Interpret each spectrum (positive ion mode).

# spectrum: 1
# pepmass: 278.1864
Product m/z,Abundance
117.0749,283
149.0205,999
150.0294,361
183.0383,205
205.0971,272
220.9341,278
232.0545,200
Ion formula probably C15H24N3O2+. Retention 2.7 min.

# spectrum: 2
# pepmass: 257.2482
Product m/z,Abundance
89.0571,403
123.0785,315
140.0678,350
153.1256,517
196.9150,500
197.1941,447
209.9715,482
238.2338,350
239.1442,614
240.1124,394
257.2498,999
Ion formula probably C16H33O2+. A better scan would help confirm this. Some main peaks are unassigned, so the spectrum may be mixed. Retention 2.8 min.

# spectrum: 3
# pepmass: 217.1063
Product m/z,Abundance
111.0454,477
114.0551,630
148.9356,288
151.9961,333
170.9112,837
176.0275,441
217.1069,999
Composition C10H17O5+; not identified further. A better scan would help confirm this. Retention 2.9 min.

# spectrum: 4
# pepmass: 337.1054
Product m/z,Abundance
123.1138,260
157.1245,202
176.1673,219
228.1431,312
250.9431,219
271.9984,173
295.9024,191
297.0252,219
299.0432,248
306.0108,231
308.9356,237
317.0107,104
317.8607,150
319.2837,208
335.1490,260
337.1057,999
Ion formula probably C18H18NaO5+. This ion alone may not settle the call. Some main peaks are unassigned, so the spectrum may be mixed. Retention 2.9 min.

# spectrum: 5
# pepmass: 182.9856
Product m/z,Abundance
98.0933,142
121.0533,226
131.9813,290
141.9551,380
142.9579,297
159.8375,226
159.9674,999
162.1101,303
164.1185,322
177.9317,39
Likely inorganic or metal-containing ion. A better scan would help confirm this. Retention 2.9 min.

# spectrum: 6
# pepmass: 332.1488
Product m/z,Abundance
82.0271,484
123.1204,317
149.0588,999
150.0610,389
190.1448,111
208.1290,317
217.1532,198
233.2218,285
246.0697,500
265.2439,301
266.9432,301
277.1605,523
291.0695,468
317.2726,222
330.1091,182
Ion formula probably C18H22NO5+. A better scan would help confirm this. Some main peaks are unassigned, so the spectrum may be mixed. Retention 3.0 min.

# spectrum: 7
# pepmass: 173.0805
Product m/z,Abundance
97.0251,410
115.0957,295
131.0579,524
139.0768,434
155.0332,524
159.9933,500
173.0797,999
Composition C8H13O4+; not identified further. A better scan would help confirm this. Some main peaks are unassigned, so the spectrum may be mixed. Retention 3.0 min.

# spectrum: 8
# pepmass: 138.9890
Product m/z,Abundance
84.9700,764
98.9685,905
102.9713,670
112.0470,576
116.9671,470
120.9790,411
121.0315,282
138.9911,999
Likely inorganic or metal-containing ion. A better scan would help confirm this. Retention 3.1 min.

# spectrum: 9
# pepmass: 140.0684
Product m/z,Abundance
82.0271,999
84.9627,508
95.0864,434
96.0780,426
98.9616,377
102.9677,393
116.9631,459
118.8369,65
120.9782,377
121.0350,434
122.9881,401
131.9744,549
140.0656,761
Mass differences fit CO2 to 96.0780. Retention 3.1 min.

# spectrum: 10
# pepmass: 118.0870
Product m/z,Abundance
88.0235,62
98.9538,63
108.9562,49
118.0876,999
Ion formula probably C5H12NO2+. Retention 3.2 min.

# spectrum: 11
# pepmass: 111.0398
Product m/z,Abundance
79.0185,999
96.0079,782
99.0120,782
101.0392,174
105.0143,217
Unassigned. Retention 3.2 min.

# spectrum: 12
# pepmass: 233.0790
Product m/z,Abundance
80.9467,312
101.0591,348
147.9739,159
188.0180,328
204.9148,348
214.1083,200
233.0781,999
Ion formula probably C11H14NaO4+. This ion alone may not settle the call. Retention 3.3 min.

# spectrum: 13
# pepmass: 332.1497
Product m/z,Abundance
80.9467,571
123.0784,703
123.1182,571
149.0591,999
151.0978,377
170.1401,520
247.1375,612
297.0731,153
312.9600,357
Ion formula probably C18H22NO5+. A better scan would help confirm this. Retention 3.4 min.

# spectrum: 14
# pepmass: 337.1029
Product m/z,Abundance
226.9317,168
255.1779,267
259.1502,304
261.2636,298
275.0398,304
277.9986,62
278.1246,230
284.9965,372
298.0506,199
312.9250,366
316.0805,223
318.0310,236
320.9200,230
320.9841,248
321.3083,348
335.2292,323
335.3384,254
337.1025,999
Ion formula probably C18H18NaO5+. This ion alone may not settle the call. Some main peaks are unassigned, so the spectrum may be mixed. Retention 3.4 min.

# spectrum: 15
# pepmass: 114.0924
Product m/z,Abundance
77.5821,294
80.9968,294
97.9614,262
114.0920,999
Ion formula probably C6H12NO+. This ion alone may not settle the call. Retention 3.6 min.

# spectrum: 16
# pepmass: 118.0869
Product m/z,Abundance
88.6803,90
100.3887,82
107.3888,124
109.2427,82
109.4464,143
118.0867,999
Ion formula probably C5H12NO2+. A better scan would help confirm this. Retention 3.7 min.

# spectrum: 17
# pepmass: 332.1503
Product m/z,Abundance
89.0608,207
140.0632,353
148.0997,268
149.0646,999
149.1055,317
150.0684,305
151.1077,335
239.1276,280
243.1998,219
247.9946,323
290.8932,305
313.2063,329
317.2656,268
Ion formula probably C18H22NO5+. A better scan would help confirm this. Some main peaks are unassigned, so the spectrum may be mixed. Retention 3.8 min.

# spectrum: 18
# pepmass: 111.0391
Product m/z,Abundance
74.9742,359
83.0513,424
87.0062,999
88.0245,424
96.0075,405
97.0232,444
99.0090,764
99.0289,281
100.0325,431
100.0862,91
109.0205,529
Unassigned. Retention 3.9 min.

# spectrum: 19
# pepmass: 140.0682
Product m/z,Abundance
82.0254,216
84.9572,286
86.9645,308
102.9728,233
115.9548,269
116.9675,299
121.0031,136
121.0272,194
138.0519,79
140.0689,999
Composition C5H11NNaO2+; not identified further. This ion alone may not settle the call. Some main peaks are unassigned, so the spectrum may be mixed. Retention 4.0 min.

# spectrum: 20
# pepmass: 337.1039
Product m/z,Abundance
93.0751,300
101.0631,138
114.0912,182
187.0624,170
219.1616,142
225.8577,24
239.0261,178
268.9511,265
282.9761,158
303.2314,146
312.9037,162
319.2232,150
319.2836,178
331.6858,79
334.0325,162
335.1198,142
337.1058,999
Ion formula probably C18H18NaO5+. This ion alone may not settle the call. Some main peaks are unassigned, so the spectrum may be mixed. Retention 4.1 min.

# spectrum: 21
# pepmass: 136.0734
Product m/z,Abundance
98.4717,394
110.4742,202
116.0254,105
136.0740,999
Ion formula probably C6H11NNaO+. This ion alone may not settle the call. Retention 4.3 min.

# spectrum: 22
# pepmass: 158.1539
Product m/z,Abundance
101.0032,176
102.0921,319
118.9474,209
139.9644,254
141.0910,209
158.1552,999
Ion C9H20NO+, likely [M+H]+ of C9H19NO; structure open. Retention 4.5 min.

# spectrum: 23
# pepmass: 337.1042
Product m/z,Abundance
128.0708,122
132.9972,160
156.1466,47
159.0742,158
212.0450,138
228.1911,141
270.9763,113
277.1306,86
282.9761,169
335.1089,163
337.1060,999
Ion formula probably C18H18NaO5+. This ion alone may not settle the call. Retention 4.6 min.

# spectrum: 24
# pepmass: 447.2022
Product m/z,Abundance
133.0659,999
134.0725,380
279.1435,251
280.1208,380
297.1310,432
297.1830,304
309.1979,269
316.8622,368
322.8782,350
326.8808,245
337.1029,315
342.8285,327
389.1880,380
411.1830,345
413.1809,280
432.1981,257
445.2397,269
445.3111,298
Ion formula probably C24H31O8+. Some main peaks are unassigned, so the spectrum may be mixed. Retention 4.7 min.

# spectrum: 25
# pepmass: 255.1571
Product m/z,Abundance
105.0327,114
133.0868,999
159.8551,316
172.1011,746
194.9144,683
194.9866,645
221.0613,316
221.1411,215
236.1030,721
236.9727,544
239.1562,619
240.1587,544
Ion formula probably C14H23O4+. A better scan would help confirm this. Some main peaks are unassigned, so the spectrum may be mixed. Retention 4.7 min.

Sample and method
MS platform: maXis
This injection: run type: blank; method: C18 positive ESI, maXis Q-TOF
Title: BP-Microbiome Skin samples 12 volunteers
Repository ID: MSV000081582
